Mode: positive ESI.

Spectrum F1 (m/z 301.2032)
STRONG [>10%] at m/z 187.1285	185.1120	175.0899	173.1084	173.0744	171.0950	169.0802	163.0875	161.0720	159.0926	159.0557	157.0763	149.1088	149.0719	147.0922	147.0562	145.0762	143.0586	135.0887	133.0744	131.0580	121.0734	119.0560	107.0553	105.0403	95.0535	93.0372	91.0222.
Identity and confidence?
Small ions: 157.0763 C10H9N2+, 147.0922 C9H11N2+, 145.0762 C9H9N2+. RT 6.5 min.

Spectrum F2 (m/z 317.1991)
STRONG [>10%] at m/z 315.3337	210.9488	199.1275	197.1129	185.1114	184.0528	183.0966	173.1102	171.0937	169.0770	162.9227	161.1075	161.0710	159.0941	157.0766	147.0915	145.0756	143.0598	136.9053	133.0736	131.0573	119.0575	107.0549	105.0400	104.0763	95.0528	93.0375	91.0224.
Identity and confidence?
Small ions: 161.1075 C10H13N2+, 147.0915 C9H11N2+, 145.0756 C9H9N2+, 143.0598 C9H7N2+. RT 6.3 min.

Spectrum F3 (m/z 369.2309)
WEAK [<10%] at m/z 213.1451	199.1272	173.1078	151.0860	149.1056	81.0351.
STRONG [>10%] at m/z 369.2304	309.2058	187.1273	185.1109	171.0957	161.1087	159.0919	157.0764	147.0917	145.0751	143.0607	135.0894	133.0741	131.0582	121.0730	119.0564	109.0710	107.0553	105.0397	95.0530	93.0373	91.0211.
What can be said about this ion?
Small ions: 173.1078 C11H13N2+, 159.0919 C10H11N2+, 157.0764 C10H9N2+, 147.0917 C9H11N2+, 143.0607 C9H7N2+. Commonly read as 159.0919 (tryptophan immonium), though other structures fit. RT 6.6 min.

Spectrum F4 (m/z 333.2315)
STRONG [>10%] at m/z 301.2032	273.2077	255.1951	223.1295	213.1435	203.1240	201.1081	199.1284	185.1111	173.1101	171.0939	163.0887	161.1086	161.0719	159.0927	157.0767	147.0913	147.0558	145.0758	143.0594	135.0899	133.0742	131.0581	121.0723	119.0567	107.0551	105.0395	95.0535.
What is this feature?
Small ions: 147.0913 C9H11N2+, 145.0758 C9H9N2+. RT 6.6 min.

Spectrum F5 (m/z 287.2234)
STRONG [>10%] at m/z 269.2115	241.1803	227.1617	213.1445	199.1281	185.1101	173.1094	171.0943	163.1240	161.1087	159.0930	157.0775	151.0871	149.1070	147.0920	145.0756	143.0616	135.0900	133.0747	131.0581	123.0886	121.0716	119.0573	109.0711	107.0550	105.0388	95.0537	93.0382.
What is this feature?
Precursor loses H2O to 269.2115, C2H6O to 241.1803. Small ions: 149.1070 C9H13N2+, 147.0920 C9H11N2+, 145.0756 C9H9N2+. RT 6.6 min.

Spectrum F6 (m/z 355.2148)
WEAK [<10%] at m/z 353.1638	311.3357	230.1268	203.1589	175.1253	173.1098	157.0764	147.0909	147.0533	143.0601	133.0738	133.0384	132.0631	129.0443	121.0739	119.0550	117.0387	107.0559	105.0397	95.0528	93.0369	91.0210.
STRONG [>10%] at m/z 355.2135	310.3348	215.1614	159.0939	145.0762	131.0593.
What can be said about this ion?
Best ion formula, uncertain: C23H28N2Na+. A better scan would help confirm this. RT 6.6 min.

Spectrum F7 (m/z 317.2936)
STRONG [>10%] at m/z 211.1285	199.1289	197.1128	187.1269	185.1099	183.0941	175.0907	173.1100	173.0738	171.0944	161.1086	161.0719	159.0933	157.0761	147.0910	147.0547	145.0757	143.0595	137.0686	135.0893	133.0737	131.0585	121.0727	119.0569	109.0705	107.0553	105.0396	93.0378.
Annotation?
Not annotated. RT 6.6 min.

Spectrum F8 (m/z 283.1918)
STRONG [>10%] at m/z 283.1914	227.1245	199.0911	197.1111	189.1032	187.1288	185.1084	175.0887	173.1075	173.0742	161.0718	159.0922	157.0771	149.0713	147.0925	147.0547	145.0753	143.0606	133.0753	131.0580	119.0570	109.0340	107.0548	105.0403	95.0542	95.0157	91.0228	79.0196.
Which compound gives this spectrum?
Small ions: 173.1075 C11H13N2+, 159.0922 C10H11N2+, 143.0606 C9H7N2+. Commonly read as 159.0922 (tryptophan immonium), though other structures fit. RT 6.7 min.

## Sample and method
Species: Sarcophyton glaucum
Acquired on: maXis
Run details: extract: dichloromethane-methanol (1:1); material: soft coral crude extract; method: C18 reverse phase, ESI positive, maXis; latitude and longitude as deposited: 7.54 N, 134.47 E; setting: West Channel; strain: S. glaucum clade F
Project: Sarcophyton coral samples from Palau
